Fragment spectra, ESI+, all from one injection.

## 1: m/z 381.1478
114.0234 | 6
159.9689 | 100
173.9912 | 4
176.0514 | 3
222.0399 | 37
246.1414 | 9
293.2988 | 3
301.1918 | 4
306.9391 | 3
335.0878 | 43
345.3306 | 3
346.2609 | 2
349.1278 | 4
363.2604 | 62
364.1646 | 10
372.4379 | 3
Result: Composition C18H25N2O5S+; not identified further. A better scan would help confirm this. Eluted at 3.1 min.

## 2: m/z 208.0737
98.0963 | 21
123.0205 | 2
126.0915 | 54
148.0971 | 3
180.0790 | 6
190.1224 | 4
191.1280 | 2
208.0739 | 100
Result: Precursor loses CO to 180.0790. Small ions: 148.0971 C6H14NO3+, 126.0915 C7H12NO+, 98.0963 C6H12N+. Formula candidates: C7H15NO4P+ 0.34. Eluted at 3.9 min.

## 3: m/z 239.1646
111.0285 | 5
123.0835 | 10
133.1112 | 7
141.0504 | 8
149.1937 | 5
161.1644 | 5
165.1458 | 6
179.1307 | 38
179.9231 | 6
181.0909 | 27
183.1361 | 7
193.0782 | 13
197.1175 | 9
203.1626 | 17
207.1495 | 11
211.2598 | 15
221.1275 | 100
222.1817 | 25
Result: Composition C14H23O3+; not identified further. A better scan would help confirm this. Some main peaks are unassigned, so the spectrum may be mixed. Eluted at 4.4 min.

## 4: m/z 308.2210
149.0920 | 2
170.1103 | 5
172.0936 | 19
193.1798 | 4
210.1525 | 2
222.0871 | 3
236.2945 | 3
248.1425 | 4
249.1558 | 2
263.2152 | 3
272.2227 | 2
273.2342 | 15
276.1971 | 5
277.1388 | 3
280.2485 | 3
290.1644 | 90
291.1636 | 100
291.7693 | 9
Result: Composition C18H30NO3+; not identified further. A better scan would help confirm this. Some main peaks are unassigned, so the spectrum may be mixed. Eluted at 5.2 min.

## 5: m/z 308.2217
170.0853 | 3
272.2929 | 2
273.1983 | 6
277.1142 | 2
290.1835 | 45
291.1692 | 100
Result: Best ion formula, uncertain: C18H30NO3+. A better scan would help confirm this. Some main peaks are unassigned, so the spectrum may be mixed. Eluted at 6.7 min.

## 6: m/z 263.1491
95.0853 | 40 <C7H11+>
109.1012 | 35 <C8H13+>
113.0958 | 11 <C7H13O+>
121.1008 | 14 <C9H13+>
123.0807 | 19 <C8H11O+>
123.1172 | 23 <C9H15+>
135.0807 | 14 <C9H11O+>
135.1169 | 13 <C10H15+>
141.0912 | 100 <C8H13O2+>
147.1170 | 14 <C11H15+>
149.0598 | 52 <C9H9O2+>
165.0701 | 11
183.0806 | 25
189.0914 | 19
207.1019 | 51
245.1551 | 32
245.2269 | 49
246.1846 | 22
Result: Best ion formula, uncertain: C12H23O6+. Eluted at 9.8 min.

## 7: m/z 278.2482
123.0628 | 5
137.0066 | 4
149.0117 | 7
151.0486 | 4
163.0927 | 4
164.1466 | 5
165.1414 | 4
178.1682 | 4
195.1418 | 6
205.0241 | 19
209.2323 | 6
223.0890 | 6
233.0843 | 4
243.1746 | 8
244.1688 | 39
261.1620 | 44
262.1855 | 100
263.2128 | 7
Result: Composition C18H32NO+; not identified further. A better scan would help confirm this. Some main peaks are unassigned, so the spectrum may be mixed. Eluted at 9.9 min.

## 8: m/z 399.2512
98.9842 | 50 <H4O4P+>
101.0960 | 32 <C6H13O+>
124.9999 | 18 <C2H6O4P+>
142.9389 | 14
143.0106 | 53 <C2H8O5P+>
199.0735 | 100 <C6H16O5P+>
277.8511 | 5
287.0690 | 15
304.1394 | 5
343.1317 | 29
397.2306 | 5
399.2453 | 45
Result: Best ion formula, uncertain: C18H40O7P+. The call may need more than this one scan. Eluted at 12.2 min.
Chance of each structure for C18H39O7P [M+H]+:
- 36% Tri(butoxyethyl)phosphate, CCCCOCCOP(=O)(OCCOCCCC)OCCOCCCC
- 64% not listed

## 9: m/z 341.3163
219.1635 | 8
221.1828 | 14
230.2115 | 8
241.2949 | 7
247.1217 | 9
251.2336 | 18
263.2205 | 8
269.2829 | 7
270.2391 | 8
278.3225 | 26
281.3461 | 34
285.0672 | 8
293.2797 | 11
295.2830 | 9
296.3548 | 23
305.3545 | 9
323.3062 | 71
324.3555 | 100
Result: Best ion formula, uncertain: C20H41N2O2+. Some main peaks are unassigned, so the spectrum may be mixed. Eluted at 12.3 min.

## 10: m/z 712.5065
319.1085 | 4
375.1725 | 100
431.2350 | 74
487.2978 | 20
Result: Formula candidates: C43H71NO5P+ 0.27. Eluted at 14.9 min.

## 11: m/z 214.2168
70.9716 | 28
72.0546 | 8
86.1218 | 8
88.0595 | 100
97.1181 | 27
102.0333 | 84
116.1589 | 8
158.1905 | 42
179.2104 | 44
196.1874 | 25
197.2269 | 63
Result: Small ions: 158.1905 C10H24N+. Eluted at 15.7 min.

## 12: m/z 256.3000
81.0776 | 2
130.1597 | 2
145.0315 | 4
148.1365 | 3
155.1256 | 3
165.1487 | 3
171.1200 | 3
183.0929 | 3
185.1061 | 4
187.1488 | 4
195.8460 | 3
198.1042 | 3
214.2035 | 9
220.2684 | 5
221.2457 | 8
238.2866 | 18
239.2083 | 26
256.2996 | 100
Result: Best ion formula, uncertain: C17H38N+. Eluted at 17.0 min.

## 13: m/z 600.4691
99.9736 | 4
111.1178 | 5 <C8H15+>
117.0910 | 12 <C6H13O2+>
131.0705 | 6 <C6H11O3+>
133.0860 | 100 <C6H13O3+>
177.1125 | 34 <C8H17O4+>
195.1269 | 4
221.1381 | 4 <C10H21O5+>
251.0262 | 5
258.1875 | 5
489.2381 | 15
554.2601 | 12
555.2766 | 4
Result: Likely Polidocanol, CCCCCCCCCCCCOCCOCCOCCOCCOCCOCCOCCOCCOCCO or a close isomer (C30H62O10, [M+NH4]+). Likely class: Organooxygen compounds. Eluted at 18.1 min.
Chance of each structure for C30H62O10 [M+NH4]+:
- 88% Polidocanol, CCCCCCCCCCCCOCCOCCOCCOCCOCCOCCOCCOCCOCCO
- 12% not listed

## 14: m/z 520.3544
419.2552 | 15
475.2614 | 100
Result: Best ion formula, uncertain: C30H51NO4P+. A better scan would help confirm this. Some main peaks are unassigned, so the spectrum may be mixed. Eluted at 19.2 min.

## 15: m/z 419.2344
123.0806 | 8 <C8H11O+>
125.0001 | 3
128.9537 | 13
140.1072 | 3
157.1336 | 5
163.0156 | 3
251.0472 | 100 <C12H12O4P+>
307.1097 | 86 <C16H20O4P+>
363.1722 | 29 <C20H28O4P+>
Result: [M+H]+ of C24H35O4P; a weak lead is CC(C)(C)c1ccc(OP(=O)(O)Oc2ccccc2C(C)(C)C)c(C(C)(C)C)c1 or something close to it. Likely class: Organic phosphoric acids and derivatives. Eluted at 19.2 min.
Chance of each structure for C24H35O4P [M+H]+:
- 13% CC(C)(C)c1ccc(OP(=O)(O)Oc2ccccc2C(C)(C)C)c(C(C)(C)C)c1
- 5% CC(C)(C)c1ccc(OP(=O)(O)Oc2ccc(C(C)(C)C)cc2C(C)(C)C)cc1 (in silico)
- 82% not listed

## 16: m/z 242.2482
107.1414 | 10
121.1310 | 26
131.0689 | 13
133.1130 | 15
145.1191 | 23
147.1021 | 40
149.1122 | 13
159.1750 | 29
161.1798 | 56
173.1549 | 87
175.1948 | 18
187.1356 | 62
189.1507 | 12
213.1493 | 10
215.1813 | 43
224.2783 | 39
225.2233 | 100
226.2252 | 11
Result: Best ion formula, uncertain: C15H32NO+. Some main peaks are unassigned, so the spectrum may be mixed. Eluted at 19.4 min.

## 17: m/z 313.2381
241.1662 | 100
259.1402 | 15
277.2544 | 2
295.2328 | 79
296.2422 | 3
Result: Best ion formula, uncertain: C18H33O4+. A better scan would help confirm this. Some main peaks are unassigned, so the spectrum may be mixed. Eluted at 20.4 min.

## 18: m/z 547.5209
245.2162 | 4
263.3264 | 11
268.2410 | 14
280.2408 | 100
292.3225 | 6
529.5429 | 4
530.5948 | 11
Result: Formula candidates: C35H67N2O2+ 0.28. Eluted at 23.1 min.

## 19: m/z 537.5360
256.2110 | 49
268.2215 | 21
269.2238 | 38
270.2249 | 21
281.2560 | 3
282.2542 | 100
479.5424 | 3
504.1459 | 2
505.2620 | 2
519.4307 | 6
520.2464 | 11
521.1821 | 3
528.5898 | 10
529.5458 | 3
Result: Best ion formula, uncertain: C34H69N2O2+. A better scan would help confirm this. Eluted at 24.0 min.

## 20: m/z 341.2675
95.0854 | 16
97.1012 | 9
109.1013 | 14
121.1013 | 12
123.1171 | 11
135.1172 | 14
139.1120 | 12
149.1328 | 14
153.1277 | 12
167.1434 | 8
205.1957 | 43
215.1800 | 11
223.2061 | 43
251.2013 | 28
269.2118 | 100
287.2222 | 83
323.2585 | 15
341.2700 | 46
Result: Formula candidates: C20H37O4+ 0.88. If right, neutral C20H36O4, [M+H]+. If C20H37O4+: fragment formulas: 323.2585 C20H35O3+, 287.2222 C16H31O4+, 269.2118 C16H29O3+, 251.2013 C16H27O2+, 223.2061 C15H27O+, 205.1957 C15H25+, 167.1434 C11H19O+, 153.1277 C10H17O+, 149.1328 C11H17+, 139.1120 C9H15O+, 135.1172 C10H15+, 123.1171 C9H15+, 121.1013 C9H13+, 109.1013 C8H13+, 97.1012 C7H13+, 95.0854 C7H11+. Eluted at 25.5 min.

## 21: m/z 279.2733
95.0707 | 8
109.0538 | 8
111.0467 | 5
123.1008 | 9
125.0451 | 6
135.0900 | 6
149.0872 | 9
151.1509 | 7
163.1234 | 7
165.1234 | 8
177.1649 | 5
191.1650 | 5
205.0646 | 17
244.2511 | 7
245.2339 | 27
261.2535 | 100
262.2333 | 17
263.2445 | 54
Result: Unassigned. Eluted at 26.7 min.

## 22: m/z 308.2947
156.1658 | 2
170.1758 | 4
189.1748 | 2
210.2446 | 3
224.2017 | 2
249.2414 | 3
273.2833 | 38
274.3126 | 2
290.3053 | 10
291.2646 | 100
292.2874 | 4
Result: Best ion formula, uncertain: C20H38NO+. Eluted at 29.0 min.

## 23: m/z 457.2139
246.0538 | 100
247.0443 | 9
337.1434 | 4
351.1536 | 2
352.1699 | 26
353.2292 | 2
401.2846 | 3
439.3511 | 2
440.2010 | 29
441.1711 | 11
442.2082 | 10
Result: Best ion formula, uncertain: C29H25N6+. A better scan would help confirm this. Eluted at 30.8 min.

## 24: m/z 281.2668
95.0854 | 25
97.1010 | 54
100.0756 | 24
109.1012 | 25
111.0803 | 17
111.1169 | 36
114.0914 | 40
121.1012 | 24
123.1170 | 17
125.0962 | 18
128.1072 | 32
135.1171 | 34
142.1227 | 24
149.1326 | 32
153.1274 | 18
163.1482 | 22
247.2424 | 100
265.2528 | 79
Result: No confident match or formula. Eluted at 32.8 min.

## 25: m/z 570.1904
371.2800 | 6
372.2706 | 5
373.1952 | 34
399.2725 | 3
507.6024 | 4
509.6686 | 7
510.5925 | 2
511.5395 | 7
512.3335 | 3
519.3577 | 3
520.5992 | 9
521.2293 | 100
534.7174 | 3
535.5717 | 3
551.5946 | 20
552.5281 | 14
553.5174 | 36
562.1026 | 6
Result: Best ion formula, uncertain: C28H32N3O8S+. Some main peaks are unassigned, so the spectrum may be mixed. Eluted at 33.9 min.

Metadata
Organism or sample type: Homo sapiens
Acquired on: LTQ Orbitrap Velos
Study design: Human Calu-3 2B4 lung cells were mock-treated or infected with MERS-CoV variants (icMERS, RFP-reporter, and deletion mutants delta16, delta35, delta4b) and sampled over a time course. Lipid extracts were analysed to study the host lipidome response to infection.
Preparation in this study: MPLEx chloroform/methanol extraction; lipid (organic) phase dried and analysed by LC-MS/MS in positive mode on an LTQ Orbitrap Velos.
Material: Calu-3 2B4 cells
Method: lipidomics, positive mode
Time: 24 hours
Treatment: MERS-CoV delta16 mutant infection
Project: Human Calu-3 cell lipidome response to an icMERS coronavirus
